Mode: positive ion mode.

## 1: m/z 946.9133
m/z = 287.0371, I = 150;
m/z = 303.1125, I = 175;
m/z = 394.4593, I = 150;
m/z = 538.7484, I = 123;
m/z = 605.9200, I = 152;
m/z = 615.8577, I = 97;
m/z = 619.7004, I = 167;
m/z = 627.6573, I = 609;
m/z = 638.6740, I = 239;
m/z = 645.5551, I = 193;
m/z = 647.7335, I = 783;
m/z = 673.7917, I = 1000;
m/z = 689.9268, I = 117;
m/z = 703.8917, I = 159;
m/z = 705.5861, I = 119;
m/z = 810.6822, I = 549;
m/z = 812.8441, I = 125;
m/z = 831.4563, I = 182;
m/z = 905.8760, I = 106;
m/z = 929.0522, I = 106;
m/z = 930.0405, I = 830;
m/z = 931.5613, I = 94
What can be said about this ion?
Ion formula probably C61H120NO5+. This scan alone may not settle the call. Observed at 74.3 min.

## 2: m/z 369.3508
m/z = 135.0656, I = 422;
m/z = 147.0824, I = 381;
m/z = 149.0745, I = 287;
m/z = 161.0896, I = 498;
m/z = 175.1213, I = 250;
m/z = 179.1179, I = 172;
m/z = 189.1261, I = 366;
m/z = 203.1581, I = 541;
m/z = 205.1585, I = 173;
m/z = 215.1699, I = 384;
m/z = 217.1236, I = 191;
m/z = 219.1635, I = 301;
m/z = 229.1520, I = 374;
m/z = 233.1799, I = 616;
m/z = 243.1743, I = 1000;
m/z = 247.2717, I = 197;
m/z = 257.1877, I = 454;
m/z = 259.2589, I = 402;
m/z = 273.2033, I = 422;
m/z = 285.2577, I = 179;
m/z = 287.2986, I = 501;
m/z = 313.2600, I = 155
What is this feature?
Ion formula C27H45+; adduct and structure open. This scan alone may not settle the call. Much of the strong signal is not assigned to this ion. Observed at 74.1 min.

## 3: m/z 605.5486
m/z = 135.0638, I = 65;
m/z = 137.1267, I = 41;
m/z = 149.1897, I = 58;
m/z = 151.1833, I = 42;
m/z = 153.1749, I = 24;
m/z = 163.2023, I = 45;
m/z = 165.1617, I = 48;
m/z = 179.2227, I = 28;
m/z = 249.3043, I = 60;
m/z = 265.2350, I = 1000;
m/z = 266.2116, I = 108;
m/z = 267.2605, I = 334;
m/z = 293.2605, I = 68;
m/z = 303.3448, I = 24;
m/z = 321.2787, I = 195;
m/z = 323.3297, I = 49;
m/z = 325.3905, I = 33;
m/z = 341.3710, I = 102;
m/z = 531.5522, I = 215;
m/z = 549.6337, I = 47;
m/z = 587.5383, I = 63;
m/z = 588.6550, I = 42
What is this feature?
Ion formula probably C39H73O4+. Observed at 74.3 min.

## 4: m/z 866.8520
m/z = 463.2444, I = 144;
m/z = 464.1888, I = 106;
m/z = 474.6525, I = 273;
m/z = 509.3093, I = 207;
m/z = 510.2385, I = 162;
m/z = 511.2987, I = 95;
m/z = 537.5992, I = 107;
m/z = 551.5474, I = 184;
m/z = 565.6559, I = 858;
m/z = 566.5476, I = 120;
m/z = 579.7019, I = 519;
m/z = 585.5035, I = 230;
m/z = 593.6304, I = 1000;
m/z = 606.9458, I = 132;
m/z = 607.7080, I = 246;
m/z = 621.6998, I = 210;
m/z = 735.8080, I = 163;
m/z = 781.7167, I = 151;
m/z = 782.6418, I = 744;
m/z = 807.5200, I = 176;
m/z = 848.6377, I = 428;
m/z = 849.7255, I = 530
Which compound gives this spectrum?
Ion formula probably C55H112NO5+. This scan alone may not settle the call. Observed at 74.5 min.

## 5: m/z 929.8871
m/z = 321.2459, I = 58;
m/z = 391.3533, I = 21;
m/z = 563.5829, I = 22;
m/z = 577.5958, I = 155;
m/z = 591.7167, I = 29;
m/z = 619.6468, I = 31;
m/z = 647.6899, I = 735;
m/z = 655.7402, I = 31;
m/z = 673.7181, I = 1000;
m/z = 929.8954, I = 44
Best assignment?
Ion formula probably C61H117O5+. This scan alone may not settle the call. Observed at 74.2 min.

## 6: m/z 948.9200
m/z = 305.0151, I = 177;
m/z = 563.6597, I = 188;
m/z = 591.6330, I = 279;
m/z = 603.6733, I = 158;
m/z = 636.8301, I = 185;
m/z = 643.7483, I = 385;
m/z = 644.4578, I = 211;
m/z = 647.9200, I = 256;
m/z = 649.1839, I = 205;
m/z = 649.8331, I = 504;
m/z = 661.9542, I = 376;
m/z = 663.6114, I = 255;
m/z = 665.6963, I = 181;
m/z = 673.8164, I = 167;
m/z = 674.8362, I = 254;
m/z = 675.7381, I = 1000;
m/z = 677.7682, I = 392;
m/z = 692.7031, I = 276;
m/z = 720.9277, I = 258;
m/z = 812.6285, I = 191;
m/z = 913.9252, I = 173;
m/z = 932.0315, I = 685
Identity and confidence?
Ion formula probably C61H120NO5+. The selected precursor is its M+2 isotope peak. Observed at 74.2 min.

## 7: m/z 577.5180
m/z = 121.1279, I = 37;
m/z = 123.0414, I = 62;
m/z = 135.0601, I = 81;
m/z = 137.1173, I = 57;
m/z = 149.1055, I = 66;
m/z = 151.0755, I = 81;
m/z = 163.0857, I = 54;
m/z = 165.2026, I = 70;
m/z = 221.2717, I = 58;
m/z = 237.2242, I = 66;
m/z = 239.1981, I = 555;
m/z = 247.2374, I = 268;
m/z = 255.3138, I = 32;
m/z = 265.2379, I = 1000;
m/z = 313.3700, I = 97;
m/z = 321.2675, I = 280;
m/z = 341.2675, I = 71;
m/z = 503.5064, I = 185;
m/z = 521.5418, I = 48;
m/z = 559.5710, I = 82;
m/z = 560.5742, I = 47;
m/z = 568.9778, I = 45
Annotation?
Ion formula probably C37H69O4+. This scan alone may not settle the call. Much of the strong signal is not assigned to this ion. Observed at 74.5 min.

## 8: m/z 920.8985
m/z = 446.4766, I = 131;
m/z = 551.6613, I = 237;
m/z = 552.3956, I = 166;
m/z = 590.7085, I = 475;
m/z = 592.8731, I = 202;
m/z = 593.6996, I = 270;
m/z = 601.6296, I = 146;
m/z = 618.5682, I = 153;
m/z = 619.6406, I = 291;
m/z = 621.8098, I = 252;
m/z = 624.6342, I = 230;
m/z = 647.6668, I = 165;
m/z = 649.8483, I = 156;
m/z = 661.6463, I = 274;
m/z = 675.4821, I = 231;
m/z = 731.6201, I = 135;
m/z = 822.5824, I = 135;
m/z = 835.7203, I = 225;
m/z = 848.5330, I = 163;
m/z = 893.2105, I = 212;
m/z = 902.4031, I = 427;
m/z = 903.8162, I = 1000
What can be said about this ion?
Ion formula probably C59H118NO5+. Observed at 74.5 min.

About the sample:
Source: Homo sapiens
MS platform: LTQ Orbitrap Velos
Preparation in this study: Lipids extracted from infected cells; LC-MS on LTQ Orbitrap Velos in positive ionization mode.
This injection: treatment: icSARS-CoV infection; dose: MOI 5; material: cells; time: 72 h post-infection; strain: 2B4; method: lipidomics, positive ionization, LTQ Orbitrap Velos
Study: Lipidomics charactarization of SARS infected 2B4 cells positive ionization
